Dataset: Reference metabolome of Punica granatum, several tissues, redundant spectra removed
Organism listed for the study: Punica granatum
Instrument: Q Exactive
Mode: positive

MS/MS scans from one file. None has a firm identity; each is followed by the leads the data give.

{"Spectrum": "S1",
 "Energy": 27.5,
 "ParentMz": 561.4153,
 "peakList": {"55.0551": [29, "C4H7+"], "67.0551": [91, "C5H7+"], "69.0707": [22, "C5H9+"], "71.0499": [49, "C4H7O+"], "79.0549": [72, "C6H7+"], "81.0706": [100, "C6H9+"], "83.0498": [12, "C5H7O+"], "83.0862": [15, "C6H11+"], "91.0549": [62, "C7H7+"], "93.0705": [65, "C7H9+"], "95.0861": [45, "C7H11+"], "105.0704": [35, "C8H9+"], "107.0859": [37, "C8H11+"], "109.1017": [21, "C8H13+"], "119.0859": [19, "C9H11+"], "121.1015": [24, "C9H13+"], "123.1171": [20, "C9H15+"], "131.0857": [24, "C10H11+"], "133.1013": [32, "C10H13+"], "135.1170": [19, "C10H15+"], "145.1013": [12, "C11H13+"], "149.1326": [14, "C11H17+"], "151.1119": [12, "C10H15O+"], "159.1170": [17, "C12H15+"], "183.1379": [18, "C11H19O2+"], "517.3886": [23, "C32H53O5+ loss of C2H4O"], "529.3895": [24, "C33H53O5+ loss of CH4O"], "561.4152": [69, "C34H57O6+ (precursor)"]}}
Interpretation: Ion formula probably C34H57O6+.

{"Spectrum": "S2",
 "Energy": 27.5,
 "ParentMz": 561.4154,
 "peakList": {"55.0552": [26, "C4H7+"], "67.0551": [91, "C5H7+"], "69.0707": [18, "C5H9+"], "71.0500": [57, "C4H7O+"], "79.0549": [67, "C6H7+"], "81.0706": [100, "C6H9+"], "83.0499": [12, "C5H7O+"], "83.0861": [11, "C6H11+"], "91.0549": [68, "C7H7+"], "93.0705": [72, "C7H9+"], "95.0862": [43, "C7H11+"], "97.0655": [10, "C6H9O+"], "105.0703": [32, "C8H9+"], "107.0860": [40, "C8H11+"], "109.1016": [16, "C8H13+"], "119.0859": [16, "C9H11+"], "121.1015": [23, "C9H13+"], "123.1171": [22, "C9H15+"], "131.0859": [19, "C10H11+"], "133.1013": [32, "C10H13+"], "135.1170": [18, "C10H15+"], "149.1327": [17, "C11H17+"], "151.1119": [15, "C10H15O+"], "159.1171": [13, "C12H15+"], "183.1381": [17, "C11H19O2+"], "517.3898": [27, "C32H53O5+ loss of C2H4O"], "529.3862": 10, "561.4147": [81, "C34H57O6+ (precursor)"]}}
Interpretation: Ion formula probably C34H57O6+.

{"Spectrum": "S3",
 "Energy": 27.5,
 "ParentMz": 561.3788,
 "peakList": {"55.0551": [42, "C4H7+"], "67.0551": [88, "C5H7+"], "69.0707": [25, "C5H9+"], "79.0549": [64, "C6H7+"], "81.0342": [42, "C5H5O+"], "81.0706": [80, "C6H9+"], "91.0549": [78, "C7H7+"], "93.0705": [62, "C7H9+"], "95.0861": [51, "C7H11+"], "105.0703": [70, "C8H9+"], "107.0860": [35, "C8H11+"], "109.1019": [37, "C8H13+"], "117.0703": [35, "C9H9+"], "119.0859": [59, "C9H11+"], "121.1014": [26, "C9H13+"], "129.0701": [27, "C10H9+"], "131.0856": [48, "C10H11+"], "133.1013": [39, "C10H13+"], "143.0859": [31, "C11H11+"], "145.1015": [27, "C11H13+"], "147.1172": [38, "C11H15+"], "157.1013": [23, "C12H13+"], "211.1321": 34, "259.2063": [33, "C18H27O+"], "333.2424": [23, "C21H33O3+"], "525.3579": [28, "C33H49O5+ loss of 2 H2O"], "543.3683": [100, "C33H51O6+ loss of H2O"], "561.3793": [37, "C33H53O7+ (precursor)"]}}
Interpretation: Ion C33H53O7+, likely [M+H]+ of C33H52O7; structure open.

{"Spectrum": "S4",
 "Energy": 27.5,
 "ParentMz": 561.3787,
 "peakList": {"55.0551": [50, "C4H7+"], "67.0551": [75, "C5H7+"], "69.0706": [27, "C5H9+"], "79.0550": [55, "C6H7+"], "81.0706": [74, "C6H9+"], "83.0863": [31, "C6H11+"], "91.0549": [48, "C7H7+"], "93.0705": [53, "C7H9+"], "95.0861": [58, "C7H11+"], "97.1018": [34, "C7H13+"], "105.0704": [46, "C8H9+"], "107.0860": [44, "C8H11+"], "109.1017": [31, "C8H13+"], "117.0701": [21, "C9H9+"], "119.0860": [37, "C9H11+"], "121.1015": [29, "C9H13+"], "125.0965": [28, "C8H13O+"], "131.0857": [32, "C10H11+"], "133.1013": [27, "C10H13+"], "135.1168": [25, "C10H15+"], "145.1013": [37, "C11H13+"], "159.1168": [20, "C12H15+"], "163.1117": [20, "C11H15O+"], "227.1275": [33, "C12H19O4+"], "261.2214": [20, "C18H29O+"], "299.2376": [20, "C21H31O+"], "543.3685": [100, "C33H51O6+ loss of H2O"], "561.3800": [55, "C33H53O7+ (precursor)"]}}
Interpretation: Ion C33H53O7+, likely [M+H]+ of C33H52O7; structure open.

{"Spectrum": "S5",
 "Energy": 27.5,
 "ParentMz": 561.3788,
 "peakList": {"55.0551": [42, "C4H7+"], "67.0551": [78, "C5H7+"], "69.0707": [20, "C5H9+"], "79.0550": [53, "C6H7+"], "81.0706": [62, "C6H9+"], "83.0863": [23, "C6H11+"], "91.0549": [44, "C7H7+"], "93.0705": [51, "C7H9+"], "95.0861": [50, "C7H11+"], "97.1018": [27, "C7H13+"], "105.0704": [41, "C8H9+"], "107.0860": [41, "C8H11+"], "109.1016": [24, "C8H13+"], "117.0703": [18, "C9H9+"], "119.0860": [35, "C9H11+"], "121.1016": [24, "C9H13+"], "125.0966": [25, "C8H13O+"], "131.0858": [29, "C10H11+"], "133.1014": [21, "C10H13+"], "135.1172": [21, "C10H15+"], "145.1013": [31, "C11H13+"], "147.1172": [18, "C11H15+"], "159.1173": [19, "C12H15+"], "227.1279": [38, "C12H19O4+"], "283.1539": [19, "C15H23O5+"], "525.3588": [21, "C33H49O5+ loss of 2 H2O"], "543.3684": [100, "C33H51O6+ loss of H2O"], "561.3793": [63, "C33H53O7+ (precursor)"]}}
Interpretation: Ion C33H53O7+, likely [M+H]+ of C33H52O7; structure open.

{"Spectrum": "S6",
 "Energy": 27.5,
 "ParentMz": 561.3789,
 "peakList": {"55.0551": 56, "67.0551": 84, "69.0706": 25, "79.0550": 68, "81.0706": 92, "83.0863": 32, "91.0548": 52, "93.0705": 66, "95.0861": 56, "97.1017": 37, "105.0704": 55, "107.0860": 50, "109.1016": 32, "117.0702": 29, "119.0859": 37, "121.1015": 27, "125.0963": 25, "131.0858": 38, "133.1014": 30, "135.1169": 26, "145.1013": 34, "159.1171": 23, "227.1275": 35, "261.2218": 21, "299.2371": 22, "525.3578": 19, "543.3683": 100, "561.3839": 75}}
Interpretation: Losses from the precursor: H2O to 543.3683, 2 H2O to 525.3578. Low-mass fragments fit 159.1171 C12H15+, 145.1013 C11H13+, 135.1169 C10H15+, 133.1014 C10H13+, 131.0858 C10H11+, 125.0963 C8H13O+, 121.1015 C9H13+, 119.0859 C9H11+, 117.0702 C9H9+, 109.1016 C8H13+, 107.0860 C8H11+, 105.0704 C8H9+, 97.1017 C7H13+, 95.0861 C7H11+, 93.0705 C7H9+, 91.0548 C7H7+. Commonly read as 91.0548 (benzyl or tropylium), though other structures fit.

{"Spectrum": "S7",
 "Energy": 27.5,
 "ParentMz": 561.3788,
 "peakList": {"55.0551": [51, "C4H7+"], "67.0551": [94, "C5H7+"], "69.0707": [28, "C5H9+"], "79.0549": [71, "C6H7+"], "81.0706": [90, "C6H9+"], "83.0862": [31, "C6H11+"], "91.0548": [58, "C7H7+"], "93.0705": [69, "C7H9+"], "95.0861": [56, "C7H11+"], "97.1017": [31, "C7H13+"], "105.0703": [50, "C8H9+"], "107.0859": [54, "C8H11+"], "109.1016": [30, "C8H13+"], "117.0702": [25, "C9H9+"], "119.0859": [49, "C9H11+"], "121.1016": [28, "C9H13+"], "125.0966": [26, "C8H13O+"], "131.0857": [42, "C10H11+"], "133.1014": [28, "C10H13+"], "135.1172": [23, "C10H15+"], "145.1012": [34, "C11H13+"], "147.1168": [22, "C11H15+"], "159.1174": [20, "C12H15+"], "189.1118": [19, "C9H17O4+"], "227.1277": [31, "C12H19O4+"], "525.3592": [28, "C33H49O5+ loss of 2 H2O"], "543.3684": [100, "C33H51O6+ loss of H2O"], "561.3792": [73, "C33H53O7+ (precursor)"]}}
Interpretation: Ion C33H53O7+, likely [M+H]+ of C33H52O7; structure open.

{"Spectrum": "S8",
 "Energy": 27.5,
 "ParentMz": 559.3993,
 "peakList": {"55.0552": [27, "C4H7+"], "67.0551": [97, "C5H7+"], "69.0707": [18, "C5H9+"], "79.0549": [100, "C6H7+"], "81.0705": [76, "C6H9+"], "91.0548": [64, "C7H7+"], "93.0705": [95, "C7H9+"], "95.0496": [20, "C6H7O+"], "95.0860": [60, "C7H11+"], "105.0703": [50, "C8H9+"], "107.0860": [34, "C8H11+"], "109.1017": [20, "C8H13+"], "117.0702": [14, "C9H9+"], "119.0858": [33, "C9H11+"], "121.1013": [19, "C9H13+"], "129.0700": [17, "C10H9+"], "131.0855": [16, "C10H11+"], "133.1013": [17, "C10H13+"], "135.1167": [14, "C10H15+"], "145.1012": [19, "C11H13+"], "147.1169": [40, "C11H15+"], "161.1323": [16, "C12H17+"], "171.1171": [23, "C13H15+"], "207.1381": [25, "C13H19O2+"], "281.1746": [49, "C16H25O4+"], "335.2582": [57, "C21H35O3+"], "541.3892": [71, "C34H53O5+ loss of H2O"], "559.3978": [14, "C34H55O6+ (precursor)"]}}
Interpretation: Ion formula probably C34H55O6+.

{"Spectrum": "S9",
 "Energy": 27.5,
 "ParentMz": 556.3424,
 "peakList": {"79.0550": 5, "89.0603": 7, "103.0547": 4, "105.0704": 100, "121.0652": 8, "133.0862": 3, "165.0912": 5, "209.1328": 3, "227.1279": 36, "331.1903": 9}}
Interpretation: Candidate ion formulas, none certain: C36H46NO4+ (91% of fragment height). Assuming C36H46NO4+: peaks explained: 331.1903 C20H27O4+, 227.1279 C12H19O4+, 165.0912 C10H13O2+, 121.0652 C8H9O+, 105.0704 C8H9+, 103.0547 C8H7+, 79.0550 C6H7+.

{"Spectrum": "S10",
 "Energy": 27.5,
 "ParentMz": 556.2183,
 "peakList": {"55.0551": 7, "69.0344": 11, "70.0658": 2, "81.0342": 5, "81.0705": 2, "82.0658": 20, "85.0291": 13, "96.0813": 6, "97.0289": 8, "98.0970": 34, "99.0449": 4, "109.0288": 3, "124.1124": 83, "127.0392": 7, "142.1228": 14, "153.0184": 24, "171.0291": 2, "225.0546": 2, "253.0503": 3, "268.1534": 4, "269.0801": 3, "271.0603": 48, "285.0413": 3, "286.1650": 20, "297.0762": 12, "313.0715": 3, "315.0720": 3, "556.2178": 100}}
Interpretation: Candidate ion formulas, none certain: C29H34NO10+ (67% of fragment height). Assuming C29H34NO10+: peaks explained: 297.0762 C17H13O5+, 286.1650 C14H24NO5+, 271.0603 C15H11O5+, 153.0184 C7H5O4+, 142.1228 C8H16NO+, 127.0392 C6H7O3+, 124.1124 C8H14N+, 99.0449 C5H7O2+, 98.0970 C6H12N+, 97.0289 C5H5O2+, 96.0813 C6H10N+, 85.0291 C4H5O2+, 82.0658 C5H8N+, 81.0342 C5H5O+, 69.0344 C4H5O+, 55.0551 C4H7+.

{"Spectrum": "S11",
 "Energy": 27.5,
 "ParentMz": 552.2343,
 "peakList": {"96.0813": [4, "C6H10N+"], "108.0813": [4, "C7H10N+"], "110.0969": [5, "C7H12N+"], "120.0811": [5, "C8H10N+"], "136.0758": [5, "C8H10NO+"], "138.0913": [9, "C8H12NO+"], "166.0863": [9, "C9H12NO2+"], "225.1023": [4, "C14H13N2O+"], "237.1022": [7, "C15H13N2O+"], "249.1025": [5, "C16H13N2O+"], "251.1179": [5, "C16H15N2O+"], "253.0971": [5, "C15H13N2O2+"], "265.0972": [9, "C16H13N2O2+"], "267.1132": [4, "C16H15N2O2+"], "279.1126": [9, "C17H15N2O2+"], "283.1078": [6, "C16H15N2O3+"], "287.1390": [3, "C16H19N2O3+"], "294.0998": [5, "C17H14N2O3+•"], "311.1033": [6, "C17H15N2O4+"], "326.1262": [4, "C18H18N2O4+•"], "327.1340": [8, "C18H19N2O4+"], "335.1025": [4, "C19H15N2O4+"], "339.1340": [41, "C19H19N2O4+"], "355.1285": [8, "C19H19N2O5+"], "367.1288": [14, "C20H19N2O5+"], "399.1554": [5, "C21H23N2O6+"], "520.2080": [28, "C28H30N3O7+ loss of CH4O"], "552.2340": [100, "C29H34N3O8+ (precursor)"]}}
Interpretation: Ion C29H34N3O8+, likely [M+H]+ of C29H33N3O8; structure open.

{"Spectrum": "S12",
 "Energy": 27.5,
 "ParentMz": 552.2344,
 "peakList": {"96.0816": 4, "110.0969": [6, "C7H12N+"], "120.0809": [4, "C8H10N+"], "138.0914": [8, "C8H12NO+"], "166.0864": [8, "C9H12NO2+"], "237.1018": [7, "C15H13N2O+"], "249.1023": [5, "C16H13N2O+"], "251.1179": [6, "C16H15N2O+"], "253.0969": [6, "C15H13N2O2+"], "265.0973": [10, "C16H13N2O2+"], "267.1127": [5, "C16H15N2O2+"], "278.1040": 4, "279.1133": [9, "C17H15N2O2+"], "283.1079": [6, "C16H15N2O3+"], "289.0969": [6, "C18H13N2O2+"], "293.1286": [5, "C18H17N2O2+"], "294.1001": 6, "311.1031": [6, "C17H15N2O4+"], "326.1266": 5, "327.1345": [8, "C18H19N2O4+"], "335.1028": [8, "C19H15N2O4+"], "339.1340": [49, "C19H19N2O4+"], "355.1289": [16, "C19H19N2O5+"], "367.1289": [33, "C20H19N2O5+"], "488.1820": [14, "C27H26N3O6+ loss of C2H8O2"], "492.2110": 5, "520.2083": [100, "C28H30N3O7+ loss of CH4O"], "552.2342": [5, "C29H34N3O8+ (precursor)"]}}
Interpretation: Ion C29H34N3O8+, likely [M+H]+ of C29H33N3O8; structure open. Class: Tetrapyrroles and derivatives.

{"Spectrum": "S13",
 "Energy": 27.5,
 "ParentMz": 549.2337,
 "peakList": {"67.0550": 3, "81.0343": 3, "89.0393": [5, "C7H5+"], "95.0859": 4, "107.0494": 2, "117.0337": [8, "C8H5O+"], "135.0444": [16, "C8H7O2+"], "145.0285": [13, "C9H5O2+"], "149.0962": [5, "C10H13O+"], "153.0185": 3, "163.0391": [100, "C9H7O3+"], "178.0503": 4, "181.0497": 3, "189.1270": 2, "206.0447": 6, "207.1384": [5, "C13H19O2+"], "271.0598": [5, "C15H11O5+"], "325.0923": [5, "C15H17O8+"]}}
Interpretation: [M+H]+ of C28H36O11; a weak lead is CC1=CC(=O)CC(C)(C)C1(O)C=CC(C)OC1OC(COC(=O)C=Cc2ccc(O)c(O)c2)C(O)C(O)C1O or something close to it.
Ranked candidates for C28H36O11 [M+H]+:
  CC(=O)C=CC1=C(C)C(O)C(OC2OC(COC(=O)C=Cc3ccc(O)c(O)c3)C(O)C(O)C2O)CC1(C)C 0.21
  CC1=CC(=O)CC(C)(C)C1(O)C=CC(C)OC1OC(COC(=O)C=Cc2ccc(O)c(O)c2)C(O)C(O)C1O 0.20
  something else 0.59

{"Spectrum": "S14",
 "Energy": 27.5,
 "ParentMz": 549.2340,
 "peakList": {"67.0550": 4, "69.0342": 4, "81.0341": [4, "C5H5O+"], "85.0292": 3, "89.0393": [5, "C7H5+"], "91.0549": 3, "93.0703": 3, "95.0861": 3, "107.0496": 3, "109.0289": 3, "109.1016": 4, "117.0339": [9, "C8H5O+"], "123.0806": 3, "135.0442": [17, "C8H7O2+"], "137.0596": 3, "137.0963": [5, "C9H13O+"], "145.0285": [12, "C9H5O2+"], "147.0442": 4, "149.0960": [5, "C10H13O+"], "153.0184": 3, "163.0392": [100, "C9H7O3+"], "165.0907": 3, "178.0500": 23, "181.0500": 4, "206.0450": 32, "207.1380": [5, "C13H19O2+"], "271.0605": [7, "C15H11O5+"], "325.0924": 3}}
Interpretation: Ion C28H37O11+, likely [M+H]+ of C28H36O11; structure open.
Ranked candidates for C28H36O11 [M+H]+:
  CC(=O)C=CC1=C(C)C(O)C(OC2OC(COC(=O)C=Cc3ccc(O)c(O)c3)C(O)C(O)C2O)CC1(C)C 0.21
  CC1=CC(=O)CC(C)(C)C1(O)C=CC(C)OC1OC(COC(=O)C=Cc2ccc(O)c(O)c2)C(O)C(O)C1O 0.20
  something else 0.59

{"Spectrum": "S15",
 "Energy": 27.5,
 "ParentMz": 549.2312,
 "peakList": {"67.0551": [1, "C5H7+"], "69.0340": [3, "C4H5O+"], "79.0548": [2, "C6H7+"], "81.0343": [2, "C5H5O+"], "81.0706": [4, "C6H9+"], "85.0291": [3, "C4H5O2+"], "91.0550": [2, "C7H7+"], "93.0702": [3, "C7H9+"], "95.0860": [2, "C7H11+"], "97.0288": [2, "C5H5O2+"], "105.0703": [3, "C8H9+"], "109.1015": [2, "C8H13+"], "117.0335": [2, "C8H5O+"], "119.0859": [2, "C9H11+"], "127.0390": [2, "C6H7O3+"], "133.1011": [2, "C10H13+"], "135.1170": [2, "C10H15+"], "137.0595": [2, "C8H9O2+"], "145.0284": [5, "C9H5O2+"], "147.0443": [2, "C9H7O2+"], "149.0213": [4, "C6H6NaO3+"], "151.0756": [2, "C9H11O2+"], "153.0179": [2, "C7H5O4+"], "163.0393": [2, "C9H7O3+"], "167.0704": [3, "C9H11O3+"], "177.0547": [10, "C10H9O3+"], "423.2002": [10, "C20H32NaO8+"], "549.2289": [100, "C26H38NaO11+ (precursor)"]}}
Interpretation: Ion C26H38NaO11+, likely [M+Na]+ of C26H38O11; structure open.

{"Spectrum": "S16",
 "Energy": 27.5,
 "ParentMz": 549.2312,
 "peakList": {"67.0551": [1, "C5H7+"], "69.0340": [3, "C4H5O+"], "79.0548": [2, "C6H7+"], "81.0343": [2, "C5H5O+"], "81.0706": [4, "C6H9+"], "85.0291": [3, "C4H5O2+"], "91.0550": [2, "C7H7+"], "93.0702": [3, "C7H9+"], "95.0860": [2, "C7H11+"], "97.0288": [2, "C5H5O2+"], "105.0703": [3, "C8H9+"], "109.1015": [2, "C8H13+"], "117.0335": [2, "C8H5O+"], "119.0859": [2, "C9H11+"], "127.0390": [2, "C6H7O3+"], "133.1011": [2, "C10H13+"], "135.1170": [2, "C10H15+"], "137.0595": [2, "C8H9O2+"], "145.0284": [5, "C9H5O2+"], "147.0443": [2, "C9H7O2+"], "149.0213": [4, "C6H6NaO3+"], "151.0756": [2, "C9H11O2+"], "153.0179": [2, "C7H5O4+"], "163.0393": [2, "C9H7O3+"], "167.0704": [3, "C9H11O3+"], "177.0547": [10, "C10H9O3+"], "423.2002": [10, "C20H32NaO8+"], "549.2289": [100, "C26H38NaO11+ (precursor)"]}}
Interpretation: Ion C26H38NaO11+, likely [M+Na]+ of C26H38O11; structure open.

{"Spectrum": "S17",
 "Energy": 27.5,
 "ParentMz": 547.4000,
 "peakList": {"55.0551": [24, "C4H7+"], "57.0344": [9, "C3H5O+"], "67.0551": [71, "C5H7+"], "69.0707": [21, "C5H9+"], "79.0549": [38, "C6H7+"], "81.0342": [35, "C5H5O+"], "81.0706": [76, "C6H9+"], "83.0498": [9, "C5H7O+"], "83.0862": [20, "C6H11+"], "85.0291": [16, "C4H5O2+"], "91.0548": [35, "C7H7+"], "93.0705": [31, "C7H9+"], "95.0497": [18, "C6H7O+"], "95.0861": [43, "C7H11+"], "97.1018": [9, "C7H13+"], "105.0703": [26, "C8H9+"], "107.0860": [19, "C8H11+"], "109.1016": [19, "C8H13+"], "119.0858": [22, "C9H11+"], "121.1015": [17, "C9H13+"], "131.0857": [11, "C10H11+"], "133.1015": [13, "C10H13+"], "147.1170": [14, "C11H15+"], "157.1014": [10, "C12H13+"], "193.1224": [37, "C12H17O2+"], "211.1329": [38, "C12H19O3+"], "529.3896": [21, "C33H53O5+ loss of H2O"], "547.3996": [100, "C33H55O6+ (precursor)"]}}
Interpretation: Ion formula probably C33H55O6+.

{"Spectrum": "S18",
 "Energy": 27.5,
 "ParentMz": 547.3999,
 "peakList": {"55.0551": [30, "C4H7+"], "67.0551": [93, "C5H7+"], "69.0707": [22, "C5H9+"], "79.0550": [40, "C6H7+"], "81.0342": [45, "C5H5O+"], "81.0706": [78, "C6H9+"], "83.0499": [11, "C5H7O+"], "83.0862": [25, "C6H11+"], "85.0291": [21, "C4H5O2+"], "91.0548": [40, "C7H7+"], "93.0705": [36, "C7H9+"], "95.0498": [26, "C6H7O+"], "95.0861": [54, "C7H11+"], "105.0704": [27, "C8H9+"], "107.0860": [18, "C8H11+"], "109.1015": [25, "C8H13+"], "111.0809": [10, "C7H11O+"], "119.0859": [27, "C9H11+"], "121.1014": [20, "C9H13+"], "123.1171": [10, "C9H15+"], "131.0859": [12, "C10H11+"], "133.1015": [16, "C10H13+"], "147.1169": [16, "C11H15+"], "175.1123": [10, "C12H15O+"], "193.1226": [44, "C12H17O2+"], "211.1331": [44, "C12H19O3+"], "529.3898": [17, "C33H53O5+ loss of H2O"], "547.4011": [100, "C33H55O6+ (precursor)"]}}
Interpretation: Ion formula probably C33H55O6+.

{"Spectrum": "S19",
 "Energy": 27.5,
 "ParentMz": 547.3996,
 "peakList": {"55.0552": [23, "C4H7+"], "67.0551": [96, "C5H7+"], "69.0707": [26, "C5H9+"], "79.0549": [52, "C6H7+"], "81.0706": [100, "C6H9+"], "83.0863": [17, "C6H11+"], "91.0548": [38, "C7H7+"], "93.0705": [71, "C7H9+"], "95.0861": [67, "C7H11+"], "105.0704": [28, "C8H9+"], "107.0860": [41, "C8H11+"], "109.1016": [32, "C8H13+"], "117.0704": [16, "C9H9+"], "119.0858": [27, "C9H11+"], "121.1015": [30, "C9H13+"], "131.0855": [21, "C10H11+"], "133.1015": [22, "C10H13+"], "135.1170": [22, "C10H15+"], "145.1013": [18, "C11H13+"], "147.1170": [19, "C11H15+"], "149.1328": [28, "C11H17+"], "159.1171": [19, "C12H15+"], "261.2216": [23, "C18H29O+"], "269.1744": [34, "C15H25O4+"], "335.2579": [26, "C21H35O3+"], "455.3522": [15, "C30H47O3+ loss of C3H8O3"], "529.3893": [72, "C33H53O5+ loss of H2O"], "547.3992": [36, "C33H55O6+ (precursor)"]}}
Interpretation: Ion formula probably C33H55O6+.
